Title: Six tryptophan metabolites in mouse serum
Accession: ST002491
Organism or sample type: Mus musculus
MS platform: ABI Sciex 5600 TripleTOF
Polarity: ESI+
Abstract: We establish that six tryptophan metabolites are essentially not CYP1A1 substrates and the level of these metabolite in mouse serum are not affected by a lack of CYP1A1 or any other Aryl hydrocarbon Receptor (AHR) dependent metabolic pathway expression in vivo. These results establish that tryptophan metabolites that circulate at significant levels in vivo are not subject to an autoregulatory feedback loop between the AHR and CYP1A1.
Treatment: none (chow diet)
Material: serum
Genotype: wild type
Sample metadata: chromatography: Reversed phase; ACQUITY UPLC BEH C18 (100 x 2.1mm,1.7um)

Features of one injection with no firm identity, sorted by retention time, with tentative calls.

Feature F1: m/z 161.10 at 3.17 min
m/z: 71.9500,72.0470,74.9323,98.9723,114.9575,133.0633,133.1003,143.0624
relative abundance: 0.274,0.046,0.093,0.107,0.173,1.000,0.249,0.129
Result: Reads as inorganic or metal-containing ion. A better scan would help confirm this. Confidence 0.78.

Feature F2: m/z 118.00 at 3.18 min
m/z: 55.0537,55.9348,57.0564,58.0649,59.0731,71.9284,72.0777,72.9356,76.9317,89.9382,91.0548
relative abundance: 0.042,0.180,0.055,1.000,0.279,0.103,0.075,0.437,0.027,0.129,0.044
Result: Reads as inorganic or metal-containing ion. Confidence 0.80.

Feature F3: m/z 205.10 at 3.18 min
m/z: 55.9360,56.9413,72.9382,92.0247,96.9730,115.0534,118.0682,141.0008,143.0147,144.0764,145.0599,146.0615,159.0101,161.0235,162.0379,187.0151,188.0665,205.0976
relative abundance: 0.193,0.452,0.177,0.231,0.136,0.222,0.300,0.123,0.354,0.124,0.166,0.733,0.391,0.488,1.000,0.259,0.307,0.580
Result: Reads as inorganic or metal-containing ion. A better scan would help confirm this. Confidence 0.78.

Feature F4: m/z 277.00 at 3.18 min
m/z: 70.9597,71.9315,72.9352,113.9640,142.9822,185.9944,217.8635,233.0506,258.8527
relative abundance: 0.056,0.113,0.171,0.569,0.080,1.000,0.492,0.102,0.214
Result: Reads as inorganic or metal-containing ion. A better scan would help confirm this. Confidence 0.78.

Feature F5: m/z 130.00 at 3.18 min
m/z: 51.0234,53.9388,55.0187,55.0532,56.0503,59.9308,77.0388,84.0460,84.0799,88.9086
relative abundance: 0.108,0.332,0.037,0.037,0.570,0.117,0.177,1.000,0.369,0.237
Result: Reads as inorganic or metal-containing ion. A better scan would help confirm this. Confidence 0.78.

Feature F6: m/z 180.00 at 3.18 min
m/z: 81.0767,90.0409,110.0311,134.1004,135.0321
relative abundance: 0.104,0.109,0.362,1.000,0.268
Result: Reads as inorganic or metal-containing ion. A better scan would help confirm this. Confidence 0.78.

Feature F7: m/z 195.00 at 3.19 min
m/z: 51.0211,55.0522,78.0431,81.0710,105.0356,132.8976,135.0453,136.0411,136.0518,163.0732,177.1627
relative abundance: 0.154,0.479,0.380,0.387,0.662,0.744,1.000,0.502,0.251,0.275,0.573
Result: Reads as inorganic or metal-containing ion. A better scan would help confirm this. Confidence 0.78.

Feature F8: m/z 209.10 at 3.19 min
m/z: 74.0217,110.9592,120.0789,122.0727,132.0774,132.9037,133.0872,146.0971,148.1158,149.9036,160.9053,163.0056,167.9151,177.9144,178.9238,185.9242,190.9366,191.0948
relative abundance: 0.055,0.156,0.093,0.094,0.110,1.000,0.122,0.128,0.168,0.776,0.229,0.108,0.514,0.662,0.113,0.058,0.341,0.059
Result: Reads as inorganic or metal-containing ion. A better scan would help confirm this. Confidence 0.78.

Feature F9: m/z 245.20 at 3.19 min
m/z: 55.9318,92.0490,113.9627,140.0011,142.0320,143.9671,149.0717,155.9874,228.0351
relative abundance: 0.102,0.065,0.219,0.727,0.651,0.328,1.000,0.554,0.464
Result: Reads as inorganic or metal-containing ion. A better scan would help confirm this. Confidence 0.78.

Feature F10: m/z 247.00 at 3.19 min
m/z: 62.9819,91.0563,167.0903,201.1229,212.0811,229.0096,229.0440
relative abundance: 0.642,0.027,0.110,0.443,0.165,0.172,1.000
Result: Reads as inorganic or metal-containing ion. A better scan would help confirm this. Confidence 0.78.

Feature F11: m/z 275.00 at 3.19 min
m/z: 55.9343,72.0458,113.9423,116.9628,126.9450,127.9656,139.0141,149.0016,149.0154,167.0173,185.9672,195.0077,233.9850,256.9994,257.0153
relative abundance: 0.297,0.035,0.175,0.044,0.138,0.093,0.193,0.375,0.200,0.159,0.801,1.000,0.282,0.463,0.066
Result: Reads as inorganic or metal-containing ion. A better scan would help confirm this. Confidence 0.78.

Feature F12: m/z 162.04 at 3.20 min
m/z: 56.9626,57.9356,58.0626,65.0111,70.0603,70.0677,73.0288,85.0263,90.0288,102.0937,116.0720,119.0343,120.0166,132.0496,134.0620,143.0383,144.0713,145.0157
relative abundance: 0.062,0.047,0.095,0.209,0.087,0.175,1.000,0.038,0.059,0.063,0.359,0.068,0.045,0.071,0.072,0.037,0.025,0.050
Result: Small ions: 119.0343 C4H7O4+, 73.0288 C3H5O2+. The spectrum may be mixed.

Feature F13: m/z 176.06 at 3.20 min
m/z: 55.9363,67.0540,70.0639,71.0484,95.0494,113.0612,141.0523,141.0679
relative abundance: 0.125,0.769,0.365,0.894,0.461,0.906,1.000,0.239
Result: Reads as inorganic or metal-containing ion. A better scan would help confirm this. Confidence 0.78.

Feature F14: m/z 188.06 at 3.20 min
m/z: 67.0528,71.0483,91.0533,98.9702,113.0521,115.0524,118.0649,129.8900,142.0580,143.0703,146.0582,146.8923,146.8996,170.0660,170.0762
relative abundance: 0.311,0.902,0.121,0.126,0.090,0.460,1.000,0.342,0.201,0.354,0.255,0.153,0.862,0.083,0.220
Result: Reads as inorganic or metal-containing ion. A better scan would help confirm this. Confidence 0.78.

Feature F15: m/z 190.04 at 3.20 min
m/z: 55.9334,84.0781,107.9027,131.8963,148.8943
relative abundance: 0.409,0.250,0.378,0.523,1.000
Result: Reads as inorganic or metal-containing ion. A better scan would help confirm this. Confidence 0.78. The spectrum may be mixed.
